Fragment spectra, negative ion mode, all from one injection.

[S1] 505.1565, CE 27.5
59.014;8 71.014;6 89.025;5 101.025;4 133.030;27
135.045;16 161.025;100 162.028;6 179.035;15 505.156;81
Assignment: [M-H]- of C21H30O14; a weak lead is hebitol II, O=C(C=Cc1ccc(O)c(O)c1)OCC1OC(OCC(O)C(O)C(O)C(O)CO)C(O)C(O)C1O or something close to it. Likely class: Fatty Acyls. (p = 0.52).
Structure candidates for C21H30O14 [M-H]-, most likely first: hebitol II, O=C(C=Cc1ccc(O)c(O)c1)OCC1OC(OCC(O)C(O)C(O)C(O)CO)C(O)C(O)C1O, p=39%; not listed, p=61%
Assigned peaks: 505.156 C21H29O14- precursor; 179.035 C9H7O4-; 161.025 C9H5O3-; 135.045 C8H7O2-; 133.030 C8H5O2-; 101.025 C4H5O3-; 89.025 C3H5O3-; 71.014 C3H3O2-; 59.014 C2H3O2-

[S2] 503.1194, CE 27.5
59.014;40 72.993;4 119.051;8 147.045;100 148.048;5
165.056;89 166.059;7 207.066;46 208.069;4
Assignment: Ranked ion formulas (unconfirmed): C24H23O12- (score 0.88, explains 79%). If right, neutral C24H24O12, [M-H]-. If C24H23O12-: fragment formulas: 207.066 C11H11O4-, 165.056 C9H9O3-, 147.045 C9H7O2-, 119.051 C8H7O-, 72.993 C2HO3-, 59.014 C2H3O2-. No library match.

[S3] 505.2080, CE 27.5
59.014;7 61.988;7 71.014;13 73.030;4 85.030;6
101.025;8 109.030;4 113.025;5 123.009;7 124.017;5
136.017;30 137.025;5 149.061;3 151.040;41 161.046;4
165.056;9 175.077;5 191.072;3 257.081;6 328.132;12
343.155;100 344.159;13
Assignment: [M-H]- of C26H34O10; a weak lead is COc1cc(C2OC(c3ccc(OC4OC(CO)C(O)C(O)C4O)c(OC)c3)C(C)C2C)ccc1O or something close to it. (p = 0.50).
Structure candidates for C26H34O10 [M-H]-, most likely first: COc1cc(C2OC(c3ccc(OC4OC(CO)C(O)C(O)C4O)c(OC)c3)C(C)C2C)ccc1O, p=13%; not listed, p=87%
Assigned peaks: 343.155 C20H23O5-; 328.132 C19H20O5-•; 257.081 C15H13O4-; 175.077 C11H11O2-; 165.056 C9H9O3-; 161.046 C6H9O5-; 151.040 C8H7O3-; 137.025 C7H5O3-; 136.017 C7H4O3-•; 113.025 C5H5O3-; 109.030 C6H5O2-; 101.025 C4H5O3-; 85.030 C4H5O2-; 71.014 C3H3O2-; 59.014 C2H3O2-

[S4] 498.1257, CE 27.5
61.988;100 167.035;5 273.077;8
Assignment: Ranked ion formulas (unconfirmed): C21H24NO13- (score 0.55, explains 100%). If C21H24NO13-: assigned ions: 273.077 C15H13O5-, 167.035 C8H7O4-. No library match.

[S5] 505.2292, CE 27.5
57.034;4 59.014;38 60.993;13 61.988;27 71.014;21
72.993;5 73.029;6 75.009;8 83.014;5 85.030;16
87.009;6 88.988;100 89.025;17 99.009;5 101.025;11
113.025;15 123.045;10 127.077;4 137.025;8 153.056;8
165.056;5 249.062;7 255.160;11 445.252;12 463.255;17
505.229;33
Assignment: Ranked ion formulas (unconfirmed): C23H37O12- (score 0.65, explains 83%). If C23H37O12-: fragments: 255.160 C14H23O4-, 249.062 C9H13O8-, 165.056 C9H9O3-, 153.056 C8H9O3-, 137.025 C7H5O3-, 127.077 C7H11O2-, 123.045 C7H7O2-, 113.025 C5H5O3-, 101.025 C4H5O3-, 99.009 C4H3O3-, 89.025 C3H5O3-, 88.988 C2HO4-, 87.009 C3H3O3-, 85.030 C4H5O2-, 83.014 C4H3O2-, 75.009 C2H3O3-, 73.029 C3H5O2-, 72.993 C2HO3-, 71.014 C3H3O2-, 60.993 CHO3-, 59.014 C2H3O2-, 57.034 C3H5O-. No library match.

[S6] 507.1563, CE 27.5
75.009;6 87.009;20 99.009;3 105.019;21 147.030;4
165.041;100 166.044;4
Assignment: Small ions: 105.019 C3H5O4-, 87.009 C3H3O3-, 75.009 C2H3O3-. Ranked ion formulas (unconfirmed): C30H23N2O6- (score 0.15, explains 94%); C18H27N4O13- (score 0.09, explains 94%). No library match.

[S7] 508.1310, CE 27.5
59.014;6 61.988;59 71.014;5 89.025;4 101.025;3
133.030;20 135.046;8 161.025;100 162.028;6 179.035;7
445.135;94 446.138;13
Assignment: Ranked ion formulas (unconfirmed): C19H26NO15- (score 0.71, explains 90%). If C19H26NO15-: fragment formulas: 179.035 C9H7O4-, 161.025 C9H5O3-, 135.046 C8H7O2-, 133.030 C8H5O2-, 71.014 C3H3O2-, 59.014 C2H3O2-. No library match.

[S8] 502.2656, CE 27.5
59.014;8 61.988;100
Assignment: Small ions: 59.014 C2H3O2-. Ranked ion formulas (unconfirmed): C24H40NO10- (score 0.76, explains 78%). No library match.

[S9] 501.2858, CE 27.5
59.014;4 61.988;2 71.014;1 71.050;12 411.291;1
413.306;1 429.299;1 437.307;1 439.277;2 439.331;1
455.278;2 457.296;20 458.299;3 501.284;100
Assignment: Ion formula probably C29H41O7-. (p = 0.79).
Assigned peaks: 501.284 C29H41O7- precursor; 457.296 C28H41O5- (loss of CO2); 413.306 C27H41O3- (loss of C2O4); 411.291 C27H39O3- (loss of C2H2O4); 71.050 C4H7O-; 71.014 C3H3O2-; 59.014 C2H3O2-

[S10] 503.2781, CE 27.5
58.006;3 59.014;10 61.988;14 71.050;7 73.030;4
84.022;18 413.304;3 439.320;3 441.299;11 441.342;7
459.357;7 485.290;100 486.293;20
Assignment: Small ions: 71.050 C4H7O-, 59.014 C2H3O2-. No formula scored well. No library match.

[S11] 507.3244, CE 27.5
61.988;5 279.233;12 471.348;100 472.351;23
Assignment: [M+Cl]- of C30H48O4; best candidate, uncertain: Maslinic acid, CC1(C)CCC2(C(=O)O)CCC3(C)C(=CCC4C5(C)CC(O)C(O)C(C)(C)C5CCC43C)C2C1. (p = 0.55).
Structure candidates for C30H48O4 [M+Cl]-, most likely first: Maslinic acid, CC1(C)CCC2(C(=O)O)CCC3(C)C(=CCC4C5(C)CC(O)C(O)C(C)(C)C5CCC43C)C2C1, p=55%; Hederagenin, CC1(C)CCC2(C(=O)O)CCC3(C)C(=CCC4C5(C)CCC(O)C(C)(CO)C5CCC43C)C2C1, p=11%; Corosolic acid, CC1CCC2(C(=O)O)CCC3(C)C(=CCC4C5(C)CC(O)C(O)C(C)(C)C5CCC43C)C2C1C, p=10%; 24-hydroxyursolic acid, CC1CCC2(C(=O)O)CCC3(C)C(=CCC4C5(C)CCC(O)C(C)(CO)C5CCC43C)C2C1C, p=3%; not listed, p=21%
Assigned peaks: 471.348 C30H47O4- (loss of HCl); 279.233 C18H31O2-

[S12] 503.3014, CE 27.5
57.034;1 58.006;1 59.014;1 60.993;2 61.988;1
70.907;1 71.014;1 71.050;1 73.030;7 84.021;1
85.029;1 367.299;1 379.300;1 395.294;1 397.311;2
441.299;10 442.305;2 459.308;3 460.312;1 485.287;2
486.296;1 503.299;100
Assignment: Composition C29H43O7-; not identified further.

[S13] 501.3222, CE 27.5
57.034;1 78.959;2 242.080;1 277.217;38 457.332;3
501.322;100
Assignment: Ranked ion formulas (unconfirmed): C30H45O6- (score 0.79, explains 85%). If C30H45O6-: fragments: 457.332 C29H45O4-, 277.217 C18H29O2-. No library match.

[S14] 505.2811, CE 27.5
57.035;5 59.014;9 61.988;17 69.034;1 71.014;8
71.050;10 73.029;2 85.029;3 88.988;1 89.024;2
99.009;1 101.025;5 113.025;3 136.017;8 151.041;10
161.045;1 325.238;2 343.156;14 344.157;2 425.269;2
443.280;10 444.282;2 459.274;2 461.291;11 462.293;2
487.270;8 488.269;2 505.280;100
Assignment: Small ions: 113.025 C5H5O3-, 101.025 C4H5O3-, 99.009 C4H3O3-, 89.024 C3H5O3-, 85.029 C4H5O2-, 73.029 C3H5O2-, 71.050 C4H7O-, 71.014 C3H3O2-, 69.034 C4H5O-, 59.014 C2H3O2-, 57.035 C3H5O-. Often a marker: 113.025 (hexuronic acid or hexose fragment); isomers are possible. No formula scored well. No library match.

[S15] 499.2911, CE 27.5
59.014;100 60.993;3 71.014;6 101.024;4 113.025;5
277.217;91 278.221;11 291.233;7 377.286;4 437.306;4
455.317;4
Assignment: Ion formula probably C26H43O9-. (p = 0.54).
Assigned peaks: 291.233 C19H31O2-; 277.217 C18H29O2-; 113.025 C5H5O3-; 71.014 C3H3O2-; 59.014 C2H3O2-

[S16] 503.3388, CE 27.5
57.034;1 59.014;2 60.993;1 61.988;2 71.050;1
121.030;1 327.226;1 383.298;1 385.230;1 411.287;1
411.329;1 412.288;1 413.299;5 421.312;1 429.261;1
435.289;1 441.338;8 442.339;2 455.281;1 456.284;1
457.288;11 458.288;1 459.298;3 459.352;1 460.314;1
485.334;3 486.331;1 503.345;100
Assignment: Small ions: 71.050 C4H7O-, 59.014 C2H3O2-, 57.034 C3H5O-. No formula scored well. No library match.

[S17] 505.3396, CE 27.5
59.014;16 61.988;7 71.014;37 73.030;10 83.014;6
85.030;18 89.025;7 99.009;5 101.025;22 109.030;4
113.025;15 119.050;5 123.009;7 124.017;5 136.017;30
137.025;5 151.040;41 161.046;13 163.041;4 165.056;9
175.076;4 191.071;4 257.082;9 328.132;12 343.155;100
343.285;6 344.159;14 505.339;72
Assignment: Small ions: 161.046 C6H9O5-, 113.025 C5H5O3-, 101.025 C4H5O3-, 89.025 C3H5O3-, 85.030 C4H5O2-, 83.014 C4H3O2-, 73.030 C3H5O2-, 71.014 C3H3O2-, 59.014 C2H3O2-. Often a marker: 113.025 (hexuronic acid or hexose fragment); isomers are possible. No formula scored well. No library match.

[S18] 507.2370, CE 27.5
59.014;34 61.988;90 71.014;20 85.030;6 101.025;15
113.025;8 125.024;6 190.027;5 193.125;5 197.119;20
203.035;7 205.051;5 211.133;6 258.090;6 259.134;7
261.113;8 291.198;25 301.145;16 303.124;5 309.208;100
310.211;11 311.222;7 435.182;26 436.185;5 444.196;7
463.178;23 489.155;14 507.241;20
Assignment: Small ions: 125.024 C6H5O3-, 113.025 C5H5O3-, 101.025 C4H5O3-, 85.030 C4H5O2-, 71.014 C3H3O2-, 59.014 C2H3O2-. No formula scored well. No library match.

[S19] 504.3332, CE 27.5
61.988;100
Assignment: Ranked ion formulas (unconfirmed): C29H46NO6- (score 0.55, explains 64%). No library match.

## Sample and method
Source given for the study: Ziziphus jujuba
Acquired on: Q Exactive
Study: Reference metabolome of Ziziphus jujuba, several tissues, redundant spectra removed
